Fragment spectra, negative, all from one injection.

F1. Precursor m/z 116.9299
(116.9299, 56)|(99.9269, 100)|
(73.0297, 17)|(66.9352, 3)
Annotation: Likely inorganic or metal-containing ion. Confidence 0.65. Retention 12 s. Collision energy 53.

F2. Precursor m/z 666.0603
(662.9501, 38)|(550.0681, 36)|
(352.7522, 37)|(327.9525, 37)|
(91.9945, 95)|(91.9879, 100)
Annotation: Likely inorganic or metal-containing ion. Confidence 0.65. Retention 41 s. Collision energy 53.

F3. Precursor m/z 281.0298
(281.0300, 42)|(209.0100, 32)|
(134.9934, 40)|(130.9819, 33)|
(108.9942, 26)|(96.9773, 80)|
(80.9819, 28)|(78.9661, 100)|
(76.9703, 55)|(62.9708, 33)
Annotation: Likely inorganic or metal-containing ion. Confidence 0.80. Retention 44 s. Collision energy 53.

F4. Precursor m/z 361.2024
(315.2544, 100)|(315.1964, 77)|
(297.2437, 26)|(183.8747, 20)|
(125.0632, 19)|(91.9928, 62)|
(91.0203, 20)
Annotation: Best ion formula, uncertain: C21H29O5-. Much of the strong signal is not assigned to this ion. The spectrum may be mixed. Retention 57 s. Collision energy 53.

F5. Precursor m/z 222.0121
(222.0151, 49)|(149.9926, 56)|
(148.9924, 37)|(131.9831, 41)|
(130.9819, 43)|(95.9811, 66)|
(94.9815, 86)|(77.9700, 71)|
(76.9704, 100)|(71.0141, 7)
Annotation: Likely inorganic or metal-containing ion. Confidence 0.80. The spectrum may be mixed. Retention 68 s. Collision energy 53.

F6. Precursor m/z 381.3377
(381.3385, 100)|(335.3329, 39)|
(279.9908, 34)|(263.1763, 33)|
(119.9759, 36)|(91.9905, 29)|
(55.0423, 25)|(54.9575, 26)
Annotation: Best ion formula, uncertain: C24H45O3-. A better scan would help confirm this. Retention 71 s. Collision energy 53.

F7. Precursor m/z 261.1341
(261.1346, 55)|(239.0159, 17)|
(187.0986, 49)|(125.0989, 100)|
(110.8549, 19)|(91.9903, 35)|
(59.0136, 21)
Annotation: Composition C12H21O6-; not identified further. Retention 84 s. Collision energy 53.

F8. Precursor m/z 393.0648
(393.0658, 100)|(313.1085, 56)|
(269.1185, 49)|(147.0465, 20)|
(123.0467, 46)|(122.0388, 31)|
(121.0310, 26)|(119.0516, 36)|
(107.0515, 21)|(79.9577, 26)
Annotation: Ion C18H17O8S-, likely [M-H]- of C18H18O8S; structure open. Retention 91 s. Collision energy 53.

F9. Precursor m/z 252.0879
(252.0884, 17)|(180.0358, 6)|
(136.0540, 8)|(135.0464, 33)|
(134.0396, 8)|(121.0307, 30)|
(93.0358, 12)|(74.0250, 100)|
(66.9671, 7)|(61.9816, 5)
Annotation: Ion C12H14NO5-, likely [M-H]- of C12H15NO5; structure open. A better scan would help confirm this. Confidence 0.82. Retention 100 s. Collision energy 53.
Annotated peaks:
74.0250: C2H4NO2-
252.0884: precursor

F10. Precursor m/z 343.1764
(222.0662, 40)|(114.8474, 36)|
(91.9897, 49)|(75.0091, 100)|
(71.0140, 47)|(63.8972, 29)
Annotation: Best ion formula, uncertain: C17H27O7-. A better scan would help confirm this. Confidence 0.72. Retention 107 s. Collision energy 53.
Annotated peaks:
71.0140: C3H3O2-
75.0091: C2H3O3-

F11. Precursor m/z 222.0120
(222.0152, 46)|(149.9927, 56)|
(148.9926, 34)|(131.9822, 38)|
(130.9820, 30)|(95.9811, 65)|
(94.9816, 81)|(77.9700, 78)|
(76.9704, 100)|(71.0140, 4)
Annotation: Likely inorganic or metal-containing ion. Confidence 0.80. The spectrum may be mixed. Retention 117 s. Collision energy 53.

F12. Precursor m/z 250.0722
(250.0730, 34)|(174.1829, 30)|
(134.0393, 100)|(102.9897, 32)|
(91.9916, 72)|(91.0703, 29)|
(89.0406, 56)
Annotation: Best ion formula, uncertain: C12H12NO5-. A better scan would help confirm this. Retention 120 s. Collision energy 53.

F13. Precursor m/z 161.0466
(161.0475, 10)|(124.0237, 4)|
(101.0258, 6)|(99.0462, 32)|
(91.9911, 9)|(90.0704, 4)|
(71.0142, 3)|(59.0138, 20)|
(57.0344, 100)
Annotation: Ion C6H9O5-, likely [M-H]- of C6H10O5; structure open. Confidence 0.90. Retention 129 s. Collision energy 53.
Candidates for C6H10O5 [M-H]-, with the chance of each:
Meglutol, CC(O)(CC(=O)O)CC(=O)O: 0.31
3-Hydroxyadipic acid, O=C(O)CCC(O)CC(=O)O: 0.04
not listed: 0.65
Annotated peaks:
57.0344: C3H5O-
59.0138: C2H3O2-
99.0462: C5H7O2- loss of CH2O3
161.0475: precursor

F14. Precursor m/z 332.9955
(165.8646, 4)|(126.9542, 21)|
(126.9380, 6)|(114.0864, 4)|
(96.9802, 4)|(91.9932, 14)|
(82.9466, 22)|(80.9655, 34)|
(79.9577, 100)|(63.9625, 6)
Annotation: Likely inorganic or metal-containing ion. Confidence 0.80. Retention 130 s. Collision energy 53.

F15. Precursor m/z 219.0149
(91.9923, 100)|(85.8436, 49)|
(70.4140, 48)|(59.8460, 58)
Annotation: Best ion formula, uncertain: C8H9O5S-. The selected precursor is its M+2 isotope peak. Retention 150 s. Collision energy 53.

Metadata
Organism or sample type: Mus musculus
MS platform: Thermo Q Exactive Orbitrap
This injection: material: duodenum intestinal content; time: 4 h after injection; treatment: vehicle (saline); treatment group: Vehicle; chromatography: HILIC; Merck SeQuant ZIC-HILIC (150 x 2.1 mm, 5 µm); sample source: Intestinal content
Title: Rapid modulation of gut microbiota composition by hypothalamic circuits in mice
